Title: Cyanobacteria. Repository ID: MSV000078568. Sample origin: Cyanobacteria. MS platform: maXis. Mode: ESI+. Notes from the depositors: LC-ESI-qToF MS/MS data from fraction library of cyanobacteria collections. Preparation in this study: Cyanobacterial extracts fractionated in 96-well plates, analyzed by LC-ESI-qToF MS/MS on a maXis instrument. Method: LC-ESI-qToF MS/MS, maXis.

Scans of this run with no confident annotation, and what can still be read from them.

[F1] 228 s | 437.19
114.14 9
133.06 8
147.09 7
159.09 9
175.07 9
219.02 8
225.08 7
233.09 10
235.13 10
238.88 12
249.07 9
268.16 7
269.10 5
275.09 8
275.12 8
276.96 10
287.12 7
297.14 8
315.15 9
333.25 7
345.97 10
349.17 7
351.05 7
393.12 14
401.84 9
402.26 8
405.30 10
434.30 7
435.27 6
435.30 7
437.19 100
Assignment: Ion formula probably C24H30NaO6+. Another ion of the same compound would help confirm this.

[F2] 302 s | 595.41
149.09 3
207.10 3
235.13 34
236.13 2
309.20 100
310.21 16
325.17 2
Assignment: Ion formula probably C32H60NaO8+.

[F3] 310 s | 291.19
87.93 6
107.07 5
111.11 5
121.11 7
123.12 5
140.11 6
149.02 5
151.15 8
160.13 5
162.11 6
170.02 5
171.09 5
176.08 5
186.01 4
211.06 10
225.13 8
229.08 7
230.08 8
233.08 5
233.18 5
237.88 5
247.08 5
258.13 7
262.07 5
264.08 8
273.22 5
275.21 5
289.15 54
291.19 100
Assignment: Ion formula probably C16H28NaO3+. Another ion of the same compound would help confirm this.

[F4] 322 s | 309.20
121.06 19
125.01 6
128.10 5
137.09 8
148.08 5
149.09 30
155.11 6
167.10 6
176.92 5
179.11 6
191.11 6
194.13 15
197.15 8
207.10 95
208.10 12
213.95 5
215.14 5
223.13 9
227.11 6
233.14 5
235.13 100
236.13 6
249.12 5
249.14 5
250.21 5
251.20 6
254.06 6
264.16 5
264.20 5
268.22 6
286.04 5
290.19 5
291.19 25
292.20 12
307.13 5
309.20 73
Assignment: Ion C16H30NaO4+, likely [M+Na]+ of C16H30O4; structure open. A better scan would help confirm this.

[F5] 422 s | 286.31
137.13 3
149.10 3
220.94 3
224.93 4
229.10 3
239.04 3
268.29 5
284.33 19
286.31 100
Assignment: The ion is C18H40NO+. A better scan would help confirm this.

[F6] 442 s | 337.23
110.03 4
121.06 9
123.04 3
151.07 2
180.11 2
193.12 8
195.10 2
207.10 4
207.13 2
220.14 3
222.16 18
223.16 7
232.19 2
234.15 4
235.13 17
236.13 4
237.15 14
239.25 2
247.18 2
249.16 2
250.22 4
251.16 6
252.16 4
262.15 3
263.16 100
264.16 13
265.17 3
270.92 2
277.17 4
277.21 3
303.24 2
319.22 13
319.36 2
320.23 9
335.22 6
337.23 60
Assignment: Fragment formulas: 319.22 C18H32NaO3+, 263.16 C14H24NaO3+, 237.15 C12H22NaO3+, 235.13 C12H20NaO3+. A weak lead: FA 18:1;O2, C18H34O4, [M+Na]+.

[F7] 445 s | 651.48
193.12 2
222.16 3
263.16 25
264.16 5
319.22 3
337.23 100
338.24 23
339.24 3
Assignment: Ion formula probably C36H68NaO8+. Another ion of the same compound would help confirm this.

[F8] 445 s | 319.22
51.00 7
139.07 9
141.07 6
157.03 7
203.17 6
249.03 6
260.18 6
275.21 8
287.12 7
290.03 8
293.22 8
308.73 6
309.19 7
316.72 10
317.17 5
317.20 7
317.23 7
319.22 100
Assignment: Ion formula probably C18H32NaO3+. May be an in-source fragment.

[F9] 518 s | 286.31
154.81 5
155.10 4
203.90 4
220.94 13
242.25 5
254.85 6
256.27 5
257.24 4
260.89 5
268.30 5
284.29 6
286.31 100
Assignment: Ion formula probably C18H40NO+. A better scan would help confirm this.

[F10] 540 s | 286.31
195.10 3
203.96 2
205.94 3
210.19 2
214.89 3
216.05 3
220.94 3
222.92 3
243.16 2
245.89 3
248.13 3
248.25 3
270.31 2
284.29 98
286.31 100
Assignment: Ion formula probably C18H40NO+. A better scan would help confirm this.

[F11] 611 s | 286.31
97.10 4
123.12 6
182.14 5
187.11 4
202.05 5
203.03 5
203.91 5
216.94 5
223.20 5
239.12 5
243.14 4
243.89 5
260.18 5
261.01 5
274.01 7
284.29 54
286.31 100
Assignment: The ion is C18H40NO+. A better scan would help confirm this.

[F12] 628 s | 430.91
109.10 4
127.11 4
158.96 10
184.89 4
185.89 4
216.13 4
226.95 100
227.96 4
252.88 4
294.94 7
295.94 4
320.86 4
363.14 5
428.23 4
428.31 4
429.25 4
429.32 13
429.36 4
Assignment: Reads as inorganic or metal-containing ion.

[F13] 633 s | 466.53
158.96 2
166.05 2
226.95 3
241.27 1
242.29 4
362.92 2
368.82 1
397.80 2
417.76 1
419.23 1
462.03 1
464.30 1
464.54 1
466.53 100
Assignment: Ion formula probably C32H68N+. A better scan would help confirm this.

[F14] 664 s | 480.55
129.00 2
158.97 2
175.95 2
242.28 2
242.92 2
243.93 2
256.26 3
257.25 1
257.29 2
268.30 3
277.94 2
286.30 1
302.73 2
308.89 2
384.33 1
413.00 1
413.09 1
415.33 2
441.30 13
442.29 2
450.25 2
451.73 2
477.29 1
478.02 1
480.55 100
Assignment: Ion formula probably C33H70N+. A better scan would help confirm this.

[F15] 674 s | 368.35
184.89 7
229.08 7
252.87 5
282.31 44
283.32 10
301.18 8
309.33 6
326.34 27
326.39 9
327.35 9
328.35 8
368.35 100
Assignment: Ion formula probably C23H46NO2+.
